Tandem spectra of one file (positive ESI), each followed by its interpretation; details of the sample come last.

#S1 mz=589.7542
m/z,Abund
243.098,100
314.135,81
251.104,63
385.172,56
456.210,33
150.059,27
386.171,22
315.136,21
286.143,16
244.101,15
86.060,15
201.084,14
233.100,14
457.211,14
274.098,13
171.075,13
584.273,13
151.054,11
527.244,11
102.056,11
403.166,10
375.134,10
Fragments with one fitting formula: 171.075 C7H11N2O3+, 86.060 C4H8NO+. No confident formula. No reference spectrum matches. tR 3.3 min.

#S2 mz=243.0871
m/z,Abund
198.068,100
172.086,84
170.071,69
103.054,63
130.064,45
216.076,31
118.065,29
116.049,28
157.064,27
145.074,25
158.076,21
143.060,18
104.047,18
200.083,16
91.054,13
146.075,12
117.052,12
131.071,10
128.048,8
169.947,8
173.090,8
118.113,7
Likely lumichrome, Cc1cc2nc3[nH]c(=O)[nH]c(=O)c3nc2cc1C (C12H10N4O2, [M+H]+). Likely class: Pteridines and derivatives. tR 3.9 min.
Peak assignments: 91.054 C7H7+; 103.054 C8H7+; 116.049 C8H6N+; 118.065 C8H8N+; 143.060 C9H7N2+; 170.071 C10H8N3+ loss of C2H3NO2; 172.086 C10H10N3+ loss of C2HNO2; 216.076 C11H10N3O2+ loss of HCN
Possible structures for C12H10N4O2 [M+H]+ (probability): lumichrome, Cc1cc2nc3[nH]c(=O)[nH]c(=O)c3nc2cc1C 89%; other 11%

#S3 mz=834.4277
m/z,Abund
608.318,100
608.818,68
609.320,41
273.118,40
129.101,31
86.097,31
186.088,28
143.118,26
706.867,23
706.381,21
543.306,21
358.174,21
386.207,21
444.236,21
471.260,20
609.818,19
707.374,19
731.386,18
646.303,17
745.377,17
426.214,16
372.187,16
Fragments with one fitting formula: 143.118 C7H15N2O+, 86.097 C5H12N+. No confident formula. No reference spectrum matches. tR 4.1 min.

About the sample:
Organism: Mus musculus
Acquired on: maXis
Method: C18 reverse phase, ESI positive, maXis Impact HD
Treatment: gavage of Taurocholic acid
Health: healthy
Material: liver
Extract: methanol-water (7:3)
Background: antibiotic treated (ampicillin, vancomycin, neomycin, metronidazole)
Project: Antibiotic Mice All Tissue
Accession: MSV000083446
